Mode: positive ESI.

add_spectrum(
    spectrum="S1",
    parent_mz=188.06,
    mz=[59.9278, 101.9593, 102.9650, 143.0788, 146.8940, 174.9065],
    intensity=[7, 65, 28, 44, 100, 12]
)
Likely inorganic or metal-containing ion. Confidence 0.80. Retention 15.2 min.

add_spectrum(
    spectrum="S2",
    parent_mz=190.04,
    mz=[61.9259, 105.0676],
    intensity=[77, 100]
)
Likely inorganic or metal-containing ion. A better scan would help confirm this. Confidence 0.78. Retention 15.2 min.

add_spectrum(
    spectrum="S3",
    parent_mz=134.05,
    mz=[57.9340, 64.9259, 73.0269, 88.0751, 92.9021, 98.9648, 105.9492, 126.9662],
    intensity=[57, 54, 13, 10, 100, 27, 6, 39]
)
Likely inorganic or metal-containing ion. Confidence 0.80. Retention 15.2 min.

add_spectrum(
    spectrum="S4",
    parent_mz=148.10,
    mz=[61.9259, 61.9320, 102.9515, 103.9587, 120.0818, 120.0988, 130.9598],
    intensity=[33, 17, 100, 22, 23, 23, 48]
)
Likely inorganic or metal-containing ion. Confidence 0.80. Retention 15.2 min.

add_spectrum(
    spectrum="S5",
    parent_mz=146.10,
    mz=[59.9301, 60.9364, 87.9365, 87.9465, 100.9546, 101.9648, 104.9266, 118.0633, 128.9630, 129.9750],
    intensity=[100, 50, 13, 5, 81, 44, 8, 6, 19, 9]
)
Likely inorganic or metal-containing ion. Confidence 0.80. Retention 15.2 min.

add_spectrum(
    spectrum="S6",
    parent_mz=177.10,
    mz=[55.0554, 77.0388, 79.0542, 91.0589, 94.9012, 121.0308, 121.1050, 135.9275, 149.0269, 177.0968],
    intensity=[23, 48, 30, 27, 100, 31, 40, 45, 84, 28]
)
Fragments with one fitting formula: 79.0542 C6H7+. Retention 15.2 min.

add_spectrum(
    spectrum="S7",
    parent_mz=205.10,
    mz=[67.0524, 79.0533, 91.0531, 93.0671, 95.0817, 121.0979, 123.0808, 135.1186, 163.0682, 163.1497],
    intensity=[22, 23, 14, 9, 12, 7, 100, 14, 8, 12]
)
Unknown. Retention 15.2 min.

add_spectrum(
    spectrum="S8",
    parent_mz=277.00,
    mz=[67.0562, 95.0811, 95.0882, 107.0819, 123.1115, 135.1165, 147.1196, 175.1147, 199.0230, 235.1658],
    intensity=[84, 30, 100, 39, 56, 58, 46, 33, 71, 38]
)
Unknown. Retention 15.2 min.

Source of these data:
Sample origin: Mus musculus
Mass spectrometer: ABI Sciex 5600 TripleTOF
Treatment: none (chow diet)
Genotype: Ahr knockout (Ahr-/-)
Material: serum
Sample: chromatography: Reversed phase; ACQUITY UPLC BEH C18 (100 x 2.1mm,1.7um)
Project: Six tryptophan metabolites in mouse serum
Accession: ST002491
